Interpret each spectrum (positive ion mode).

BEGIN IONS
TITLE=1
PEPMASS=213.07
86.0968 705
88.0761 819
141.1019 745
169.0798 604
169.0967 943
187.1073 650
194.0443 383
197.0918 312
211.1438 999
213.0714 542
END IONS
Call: Small ions: 88.0761 C4H10NO+, 86.0968 C5H12N+. It comes off at 574 s.

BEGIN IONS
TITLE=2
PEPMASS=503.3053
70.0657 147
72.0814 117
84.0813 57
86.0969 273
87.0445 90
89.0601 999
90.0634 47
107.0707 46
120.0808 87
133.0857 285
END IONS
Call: Small ions: 120.0808 C8H10N+, 89.0601 C4H9O2+, 87.0445 C4H7O2+, 86.0969 C5H12N+, 84.0813 C5H10N+, 72.0814 C4H10N+, 70.0657 C4H8N+. It comes off at 572 s.

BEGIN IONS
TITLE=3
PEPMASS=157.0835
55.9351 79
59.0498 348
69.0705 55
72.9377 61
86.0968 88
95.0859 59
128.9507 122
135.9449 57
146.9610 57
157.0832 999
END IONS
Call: Small ions: 59.0498 C3H7O+. It comes off at 577 s.

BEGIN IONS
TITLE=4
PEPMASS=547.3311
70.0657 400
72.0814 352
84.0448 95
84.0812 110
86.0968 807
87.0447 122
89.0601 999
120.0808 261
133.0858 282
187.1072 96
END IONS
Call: Small ions: 133.0858 C6H13O3+, 120.0808 C8H10N+, 89.0601 C4H9O2+, 87.0447 C4H7O2+, 86.0968 C5H12N+, 84.0812 C5H10N+, 84.0448 C4H6NO+, 72.0814 C4H10N+, 70.0657 C4H8N+. It comes off at 580 s.

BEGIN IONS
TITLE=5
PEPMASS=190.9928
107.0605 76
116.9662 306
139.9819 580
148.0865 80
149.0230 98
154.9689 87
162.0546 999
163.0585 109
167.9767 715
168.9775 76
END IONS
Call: Likely inorganic or metal-containing ion. A better scan would help confirm this. It comes off at 574 s.

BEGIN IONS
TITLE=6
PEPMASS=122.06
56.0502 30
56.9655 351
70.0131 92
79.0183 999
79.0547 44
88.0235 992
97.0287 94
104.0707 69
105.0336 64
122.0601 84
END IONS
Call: Small ions: 79.0183 C5H3O+. It comes off at 579 s.

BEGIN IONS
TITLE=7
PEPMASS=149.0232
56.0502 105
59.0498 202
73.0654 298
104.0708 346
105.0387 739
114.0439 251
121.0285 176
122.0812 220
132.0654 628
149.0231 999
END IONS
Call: No confident match or formula. It comes off at 581 s.

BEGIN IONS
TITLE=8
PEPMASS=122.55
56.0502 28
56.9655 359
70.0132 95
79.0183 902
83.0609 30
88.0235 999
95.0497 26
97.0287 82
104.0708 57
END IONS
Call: No annotation. It comes off at 583 s.

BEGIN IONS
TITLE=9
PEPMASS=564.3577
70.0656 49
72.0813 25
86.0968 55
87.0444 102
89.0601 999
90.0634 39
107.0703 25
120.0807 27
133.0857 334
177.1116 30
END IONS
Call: Small ions: 89.0601 C4H9O2+, 87.0444 C4H7O2+, 86.0968 C5H12N+. It comes off at 577 s.

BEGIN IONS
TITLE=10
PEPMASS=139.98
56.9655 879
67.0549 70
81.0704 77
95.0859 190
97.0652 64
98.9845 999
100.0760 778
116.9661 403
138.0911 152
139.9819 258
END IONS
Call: No annotation. It comes off at 581 s.

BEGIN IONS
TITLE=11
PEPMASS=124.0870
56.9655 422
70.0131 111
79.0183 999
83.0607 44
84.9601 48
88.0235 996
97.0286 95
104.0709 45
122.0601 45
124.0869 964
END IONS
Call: No confident match or formula. It comes off at 579 s.

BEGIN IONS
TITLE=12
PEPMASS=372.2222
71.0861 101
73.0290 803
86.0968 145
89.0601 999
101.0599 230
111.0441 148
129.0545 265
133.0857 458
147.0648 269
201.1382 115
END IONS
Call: Small ions: 129.0545 C6H9O3+, 111.0441 C6H7O2+, 101.0599 C5H9O2+, 89.0601 C4H9O2+, 86.0968 C5H12N+, 73.0290 C3H5O2+, 71.0861 C5H11+. It comes off at 581 s.

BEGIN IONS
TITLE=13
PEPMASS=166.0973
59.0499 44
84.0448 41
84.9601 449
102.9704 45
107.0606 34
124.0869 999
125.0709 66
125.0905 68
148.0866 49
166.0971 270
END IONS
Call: Small ions: 125.0709 C6H9N2O+, 124.0869 C6H10N3+. It comes off at 580 s.

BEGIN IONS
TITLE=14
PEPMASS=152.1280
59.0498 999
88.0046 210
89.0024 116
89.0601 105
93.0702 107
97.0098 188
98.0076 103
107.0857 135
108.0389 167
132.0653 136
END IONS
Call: Unassigned. It comes off at 581 s.

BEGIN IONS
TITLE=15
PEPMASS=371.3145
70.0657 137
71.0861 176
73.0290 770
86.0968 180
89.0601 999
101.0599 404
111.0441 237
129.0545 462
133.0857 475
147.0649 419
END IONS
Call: Small ions: 129.0545 C6H9O3+, 111.0441 C6H7O2+, 101.0599 C5H9O2+, 89.0601 C4H9O2+, 86.0968 C5H12N+, 73.0290 C3H5O2+, 71.0861 C5H11+, 70.0657 C4H8N+. It comes off at 580 s.

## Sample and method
Organism: Nostoc punctiforme
MS platform: Q Exactive
Preparation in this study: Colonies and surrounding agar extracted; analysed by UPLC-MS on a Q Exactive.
Medium: BG11 agar (with nitrogen)
Extract: colony and surrounding agar
Genotype: pks2 knockout
Strain: ATCC 29133 (PCC 73102)
Data set: Nostoc punctiforme ATCC 29133
